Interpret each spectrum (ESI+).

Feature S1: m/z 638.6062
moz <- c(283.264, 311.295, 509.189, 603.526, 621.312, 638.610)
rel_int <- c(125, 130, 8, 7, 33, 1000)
label <- c("C18H35O2+", "C20H39O2+", NA, NA, NA, "C40H80NO4+ precursor")
Identity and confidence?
Ion formula probably C40H80NO4+. Retention time: 7.5 min.

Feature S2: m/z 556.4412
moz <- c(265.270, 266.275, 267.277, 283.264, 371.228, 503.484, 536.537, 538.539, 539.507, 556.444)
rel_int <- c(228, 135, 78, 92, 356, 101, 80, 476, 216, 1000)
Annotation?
Ion formula probably C28H62NO9+. This spectrum alone may not be enough to confirm it. Retention time: 7.1 min.

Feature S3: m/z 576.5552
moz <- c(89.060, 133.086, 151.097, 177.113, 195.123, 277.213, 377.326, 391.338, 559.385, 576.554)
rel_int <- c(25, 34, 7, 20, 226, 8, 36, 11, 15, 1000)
label <- c(NA, NA, NA, NA, "C8H19O5+", NA, "C21H45O5+", NA, NA, "C34H74NO5+ precursor")
Annotation?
C34H74NO5+; most likely C34H70O5 as [M+NH4]+. No structure assigned. Retention time: 7.4 min.
Possible structures for C34H70O5 [M+NH4]+ (probability): CCCCCCCCCCCCCCCCCCCCCCCCCCOCCOCCOCCOCCO (in silico) (0.17) | CCCCCCCCCCCCCOCCOCCOCCOCCOCCCCCCCCCCCCC (0.07) | not listed (0.76)

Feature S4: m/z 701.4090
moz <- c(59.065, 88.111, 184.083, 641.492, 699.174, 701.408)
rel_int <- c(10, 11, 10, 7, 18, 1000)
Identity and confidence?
Ion formula probably C42H63KO4P+. This ion alone may not settle the call. Retention time: 7.6 min.

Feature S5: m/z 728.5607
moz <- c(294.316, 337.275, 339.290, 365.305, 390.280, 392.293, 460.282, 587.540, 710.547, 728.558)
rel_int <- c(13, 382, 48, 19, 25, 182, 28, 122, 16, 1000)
label <- c(NA, "C21H37O3+", "C21H39O3+", "C23H41O3+", "C27H36NO+", "C20H43NO4P+", "C23H43NO6P+", "C39H71O3+", "C41H77NO6P+ (H2O lost)", "C41H79NO7P+ precursor")
What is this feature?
Tentatively the lipid PE O-36:3 (C41H78NO7P, [M+H]+). Retention time: 7.3 min.

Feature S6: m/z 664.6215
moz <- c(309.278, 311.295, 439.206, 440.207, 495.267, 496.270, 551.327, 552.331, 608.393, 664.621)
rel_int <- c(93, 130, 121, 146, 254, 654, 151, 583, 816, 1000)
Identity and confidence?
Ion formula probably C42H82NO4+. Retention time: 7.6 min.

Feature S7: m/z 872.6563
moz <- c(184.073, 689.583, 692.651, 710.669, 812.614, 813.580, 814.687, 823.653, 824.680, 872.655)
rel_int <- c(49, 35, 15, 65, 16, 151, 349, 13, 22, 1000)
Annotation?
Ion formula C50H92NNaO7P+; adduct and structure open. Retention time: 8.0 min.

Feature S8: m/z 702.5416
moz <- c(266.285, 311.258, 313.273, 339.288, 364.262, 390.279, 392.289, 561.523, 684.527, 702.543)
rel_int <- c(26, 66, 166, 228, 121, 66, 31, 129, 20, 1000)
label <- c("C18H36N+", "C19H35O3+", "C19H37O3+", NA, "C18H39NO4P+", "C20H41NO4P+", NA, "C37H69O3+", NA, "C39H77NO7P+ precursor")
Annotation?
Ion formula C39H77NO7P+; adduct and structure open. Likely class: Glycerophospholipids. Retention time: 7.2 min.

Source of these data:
Sample origin: Rattus norvegicus
Time: 14 week of age
Method: RP LC-QTOF
Sex: Male
Strain: high capacity runner (HCR)
Material: plasma
Treatment: untrained control
Project: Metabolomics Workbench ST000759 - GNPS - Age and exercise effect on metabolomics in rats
